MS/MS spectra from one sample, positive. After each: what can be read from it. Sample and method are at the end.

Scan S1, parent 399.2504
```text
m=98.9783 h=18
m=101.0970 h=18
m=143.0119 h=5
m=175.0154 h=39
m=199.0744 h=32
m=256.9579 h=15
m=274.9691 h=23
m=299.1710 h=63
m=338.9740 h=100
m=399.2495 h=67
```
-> Best ion formula, uncertain: C18H40O7P+. A better scan would help confirm this. Some main peaks are unassigned, so the spectrum may be mixed. Retention time: 3.7 min.

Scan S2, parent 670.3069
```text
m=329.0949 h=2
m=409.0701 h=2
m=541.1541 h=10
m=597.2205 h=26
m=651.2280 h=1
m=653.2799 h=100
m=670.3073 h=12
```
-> Ranked ion formulas (unconfirmed): C32H48NO14+ (score 0.22, explains 89%). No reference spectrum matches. Retention time: 3.7 min.

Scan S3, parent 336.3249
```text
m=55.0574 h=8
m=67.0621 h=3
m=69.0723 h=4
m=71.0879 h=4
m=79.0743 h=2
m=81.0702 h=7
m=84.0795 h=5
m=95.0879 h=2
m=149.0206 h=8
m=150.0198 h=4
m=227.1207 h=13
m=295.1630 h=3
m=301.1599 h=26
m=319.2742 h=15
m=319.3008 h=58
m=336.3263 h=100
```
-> Composition C22H42NO+; not identified further. Retention time: 3.9 min.

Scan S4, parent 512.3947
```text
m=99.0432 h=6 [C5H7O2+]
m=113.0597 h=6 [C6H9O2+]
m=125.0593 h=10 [C7H9O2+]
m=155.0714 h=8 [C8H11O3+]
m=317.3200 h=7 [C23H41+]
m=323.3313 h=16 [C22H43O+]
m=333.3103 h=7
m=335.3302 h=11 [C23H43O+]
m=361.3103 h=7 [C24H41O2+]
m=361.3527 h=6
m=363.3254 h=15 [C24H43O2+]
m=371.3368 h=6
m=379.3570 h=56 [C25H47O2+]
m=381.3380 h=10 [C24H45O3+]
m=389.3389 h=9
m=389.3546 h=5
m=403.3636 h=7
m=407.3506 h=20 [C26H47O3+]
m=417.3388 h=14 [C27H45O3+]
m=421.3683 h=95 [C27H49O3+]
m=431.3499 h=19 [C28H47O3+]
m=433.3613 h=9
m=449.3648 h=45 [C28H49O4+]
m=459.3440 h=7
m=467.3701 h=48
m=477.3556 h=53 [C29H49O5+]
m=495.3687 h=70 [C29H51O6+]
m=512.3928 h=100 [C29H54NO6+ precursor]
```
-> C29H54NO6+; most likely C29H50O6 as [M+NH4]+. No structure assigned. (p = 0.88). Retention time: 3.9 min.

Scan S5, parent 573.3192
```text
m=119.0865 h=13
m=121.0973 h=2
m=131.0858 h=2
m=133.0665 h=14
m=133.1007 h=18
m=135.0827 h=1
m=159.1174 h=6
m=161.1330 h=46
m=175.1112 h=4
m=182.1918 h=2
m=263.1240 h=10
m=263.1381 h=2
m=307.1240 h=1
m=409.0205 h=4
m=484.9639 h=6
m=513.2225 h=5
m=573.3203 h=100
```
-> By mass alone: 161.1330 C12H17+, 159.1174 C12H15+, 131.0858 C10H11+, 119.0865 C9H11+. No confident formula. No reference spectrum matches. Retention time: 3.9 min.

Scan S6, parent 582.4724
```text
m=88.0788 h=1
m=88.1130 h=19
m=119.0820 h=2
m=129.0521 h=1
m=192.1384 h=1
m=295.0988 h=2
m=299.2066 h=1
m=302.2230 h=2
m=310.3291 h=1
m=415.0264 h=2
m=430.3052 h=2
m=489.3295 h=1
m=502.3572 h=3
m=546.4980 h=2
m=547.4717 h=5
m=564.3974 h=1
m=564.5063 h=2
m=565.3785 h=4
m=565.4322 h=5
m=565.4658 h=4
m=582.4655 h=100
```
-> Neutral losses: HCl to 546.4980. By mass alone: 88.1130 C5H14N+. No confident formula. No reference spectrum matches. Retention time: 3.9 min.

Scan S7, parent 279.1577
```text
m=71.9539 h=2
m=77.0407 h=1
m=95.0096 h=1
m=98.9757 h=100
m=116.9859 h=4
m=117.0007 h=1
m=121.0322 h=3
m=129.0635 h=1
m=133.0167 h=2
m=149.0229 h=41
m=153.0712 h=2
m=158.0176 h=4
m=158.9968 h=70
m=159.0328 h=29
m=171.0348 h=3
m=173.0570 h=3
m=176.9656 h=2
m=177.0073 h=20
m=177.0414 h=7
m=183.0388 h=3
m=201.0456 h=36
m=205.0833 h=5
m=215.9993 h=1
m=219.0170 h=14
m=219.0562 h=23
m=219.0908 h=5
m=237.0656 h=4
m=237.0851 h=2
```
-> Likely calcium adduct ion: CaC10H27N2O4+. (p = 0.73). Retention time: 4.0 min.

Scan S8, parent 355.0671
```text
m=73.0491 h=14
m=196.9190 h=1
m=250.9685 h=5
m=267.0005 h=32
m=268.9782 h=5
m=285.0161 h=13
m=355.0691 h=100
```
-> Reads as siloxane background ion. (p = 0.95). Retention time: 4.0 min.

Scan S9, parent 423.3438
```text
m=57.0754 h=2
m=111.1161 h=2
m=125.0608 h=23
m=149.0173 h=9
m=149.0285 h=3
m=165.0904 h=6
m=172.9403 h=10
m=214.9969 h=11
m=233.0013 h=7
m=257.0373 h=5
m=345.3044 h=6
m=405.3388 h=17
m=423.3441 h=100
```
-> By mass alone: 125.0608 C7H9O2+, 111.1161 C8H15+. No confident formula. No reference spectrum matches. Retention time: 4.0 min.

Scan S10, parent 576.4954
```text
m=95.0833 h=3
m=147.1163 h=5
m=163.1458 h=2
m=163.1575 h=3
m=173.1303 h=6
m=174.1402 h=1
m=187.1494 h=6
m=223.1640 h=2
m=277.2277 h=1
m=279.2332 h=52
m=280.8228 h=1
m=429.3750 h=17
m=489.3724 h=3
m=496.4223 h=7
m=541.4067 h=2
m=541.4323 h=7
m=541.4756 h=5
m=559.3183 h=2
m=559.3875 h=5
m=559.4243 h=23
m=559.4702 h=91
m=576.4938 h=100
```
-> Neutral losses: NH3 to 559.4702. Ranked ion formulas (unconfirmed): C36H66NO4+ (score 0.87, explains 46%). If right, neutral C36H62O4, [M+NH4]+. If C36H66NO4+: fragment formulas: 559.4702 C36H63O4+, 429.3750 C29H49O2+, 279.2332 C18H31O2+, 187.1494 C14H19+, 147.1163 C11H15+. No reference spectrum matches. Retention time: 4.0 min.

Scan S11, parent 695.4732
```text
m=219.1744 h=100 [C15H23O+]
m=242.1153 h=18
m=460.2704 h=6 [C26H38NO6+]
m=580.5306 h=2
m=622.3932 h=4
m=678.4179 h=11
m=678.4515 h=27 [C40H60N3O6+]
m=695.4706 h=40 [C40H63N4O6+ precursor]
```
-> Best ion formula, uncertain: C40H63N4O6+. (p = 0.67). Retention time: 4.1 min.

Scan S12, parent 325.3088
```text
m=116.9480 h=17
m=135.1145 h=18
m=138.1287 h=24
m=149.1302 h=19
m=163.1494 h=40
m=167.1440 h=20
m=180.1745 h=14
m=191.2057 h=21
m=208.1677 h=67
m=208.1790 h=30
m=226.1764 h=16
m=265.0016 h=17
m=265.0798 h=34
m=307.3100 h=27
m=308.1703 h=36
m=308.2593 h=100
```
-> Best ion formula, uncertain: C21H41O2+. Another ion of the same compound would help confirm this. Retention time: 4.1 min.

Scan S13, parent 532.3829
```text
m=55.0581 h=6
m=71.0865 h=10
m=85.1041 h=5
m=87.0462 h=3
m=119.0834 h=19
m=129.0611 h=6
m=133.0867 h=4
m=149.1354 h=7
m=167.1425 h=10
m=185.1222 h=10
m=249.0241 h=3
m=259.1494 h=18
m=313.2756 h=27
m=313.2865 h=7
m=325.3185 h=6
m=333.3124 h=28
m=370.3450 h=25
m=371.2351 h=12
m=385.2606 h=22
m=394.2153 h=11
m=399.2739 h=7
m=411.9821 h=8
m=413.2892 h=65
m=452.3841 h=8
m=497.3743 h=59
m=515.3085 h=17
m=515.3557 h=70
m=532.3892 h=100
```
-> By mass alone: 133.0867 C6H13O3+, 71.0865 C5H11+. No confident formula. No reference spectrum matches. Retention time: 4.1 min.

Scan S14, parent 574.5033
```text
m=119.0875 h=5
m=133.1005 h=3
m=139.1140 h=3
m=149.1325 h=4 [C11H17+]
m=161.1331 h=15 [C12H17+]
m=162.1370 h=9
m=181.1607 h=2
m=183.2104 h=4
m=185.1554 h=3
m=195.1791 h=3
m=241.2161 h=4 [C15H29O2+]
m=255.2307 h=3
m=265.2490 h=4
m=279.2568 h=6
m=283.2577 h=3
m=293.2860 h=4
m=311.2977 h=2
m=367.3590 h=6 [C24H47O2+]
m=398.2068 h=4
m=401.4133 h=11
m=419.4246 h=43
m=437.4359 h=100 [C29H57O2+]
m=465.4279 h=44 [C30H57O3+]
m=483.4448 h=4
m=521.4539 h=11 [C33H61O4+]
m=539.4645 h=29 [C33H63O5+]
m=557.4754 h=69 [C33H65O6+]
m=574.4951 h=45
```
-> C33H68NO6+; most likely C33H64O6 as [M+NH4]+. No structure assigned. Class: Fatty Acyls. (p = 0.82). Retention time: 4.2 min.

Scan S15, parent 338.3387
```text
m=55.0561 h=2
m=57.0715 h=1
m=72.0814 h=1
m=81.0691 h=2 [C6H9+]
m=88.1153 h=2
m=101.0610 h=1
m=111.1189 h=2
m=121.1012 h=3 [C9H13+]
m=134.0963 h=3
m=149.1327 h=1
m=151.0996 h=1
m=195.0343 h=2
m=216.9460 h=8
m=237.0848 h=6
m=238.2456 h=1
m=256.2621 h=39 [C16H34NO+]
m=266.1893 h=2
m=267.1746 h=5
m=278.0692 h=1
m=280.1004 h=1
m=303.2740 h=2
m=321.1006 h=1
m=321.2093 h=8
m=321.2520 h=3
m=321.2609 h=10
m=338.3406 h=100 [C22H44NO+ precursor]
```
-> Best ion formula, uncertain: C22H44NO+. A better scan would help confirm this. (p = 0.75). Retention time: 4.2 min.

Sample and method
Species: Homo sapiens
Study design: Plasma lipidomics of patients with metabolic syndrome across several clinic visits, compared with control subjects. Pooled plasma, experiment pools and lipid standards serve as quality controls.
Run details: material: plasma; clinical group: metabolic syndrome; time: visit 3
Title: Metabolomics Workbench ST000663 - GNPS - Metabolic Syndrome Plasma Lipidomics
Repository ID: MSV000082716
